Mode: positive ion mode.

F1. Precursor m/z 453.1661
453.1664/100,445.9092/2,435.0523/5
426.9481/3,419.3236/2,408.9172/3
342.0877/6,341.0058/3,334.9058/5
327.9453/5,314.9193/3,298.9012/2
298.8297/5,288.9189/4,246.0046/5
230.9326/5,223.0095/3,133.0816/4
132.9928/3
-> Best ion formula, uncertain: C24H30KO6+. This ion alone may not settle the call. Elutes at 7.3 min.

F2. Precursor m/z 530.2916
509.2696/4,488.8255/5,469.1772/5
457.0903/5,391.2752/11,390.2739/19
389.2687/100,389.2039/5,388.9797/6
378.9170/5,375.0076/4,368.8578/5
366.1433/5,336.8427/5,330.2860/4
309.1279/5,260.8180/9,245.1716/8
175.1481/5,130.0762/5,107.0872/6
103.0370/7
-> Composition C26H45NO8P+; not identified further. Likely class: Glycerophospholipids. This scan alone may not settle the call. Confidence 0.97. Elutes at 8.2 min.
Peak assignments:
  175.1481: C13H19+
  389.2687: C24H37O4+ (loss of C2H8NO4P)

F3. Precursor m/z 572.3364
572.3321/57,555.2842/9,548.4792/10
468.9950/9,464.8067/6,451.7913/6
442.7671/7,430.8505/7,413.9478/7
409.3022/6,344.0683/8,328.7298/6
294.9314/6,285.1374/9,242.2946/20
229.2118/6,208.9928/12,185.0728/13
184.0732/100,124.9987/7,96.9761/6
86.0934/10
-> Best ion formula, uncertain: C29H51NO8P+. Confidence 0.63. Elutes at 8.3 min.
Peak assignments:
  124.9987: C2H6O4P+
  184.0732: C5H15NO4P+
  572.3321: C29H51NO8P+ precursor

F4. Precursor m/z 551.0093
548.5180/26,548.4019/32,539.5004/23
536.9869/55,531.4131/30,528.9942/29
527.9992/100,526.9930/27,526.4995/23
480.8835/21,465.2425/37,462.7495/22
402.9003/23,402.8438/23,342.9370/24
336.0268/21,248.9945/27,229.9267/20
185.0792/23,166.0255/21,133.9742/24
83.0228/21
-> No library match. Formula: undetermined. Elutes at 9.0 min.

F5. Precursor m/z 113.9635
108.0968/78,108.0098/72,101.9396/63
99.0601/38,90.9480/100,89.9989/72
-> Reads as inorganic or metal-containing ion. This scan alone may not settle the call. Confidence 0.75. Elutes at 9.2 min.

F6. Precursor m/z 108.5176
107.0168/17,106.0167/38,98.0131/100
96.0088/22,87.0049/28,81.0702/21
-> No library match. Formula: undetermined. Elutes at 9.8 min.

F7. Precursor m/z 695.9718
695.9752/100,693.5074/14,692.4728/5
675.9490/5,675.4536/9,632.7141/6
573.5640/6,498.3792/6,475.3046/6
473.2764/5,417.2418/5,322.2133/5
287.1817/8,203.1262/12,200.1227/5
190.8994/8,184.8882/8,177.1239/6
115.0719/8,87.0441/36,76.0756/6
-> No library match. Formula: undetermined. Elutes at 12.0 min.

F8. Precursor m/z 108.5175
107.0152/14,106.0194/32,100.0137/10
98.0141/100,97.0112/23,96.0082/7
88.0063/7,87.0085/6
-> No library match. Formula: undetermined. Elutes at 13.2 min.

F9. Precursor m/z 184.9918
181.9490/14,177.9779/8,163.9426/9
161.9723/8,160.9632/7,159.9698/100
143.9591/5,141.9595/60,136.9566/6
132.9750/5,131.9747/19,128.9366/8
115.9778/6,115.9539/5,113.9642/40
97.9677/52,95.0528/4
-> Reads as inorganic or metal-containing ion. Confidence 0.80. Elutes at 15.0 min.

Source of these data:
Sample origin: Mus musculus
MS platform: Bruker impact HD (Q-TOF)
Preparation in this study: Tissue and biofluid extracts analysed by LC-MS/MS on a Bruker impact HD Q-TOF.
Treatment: poly(I:C) (maternal immune stimulation)
Time: embryonic day 17.5
Material: urine
Project: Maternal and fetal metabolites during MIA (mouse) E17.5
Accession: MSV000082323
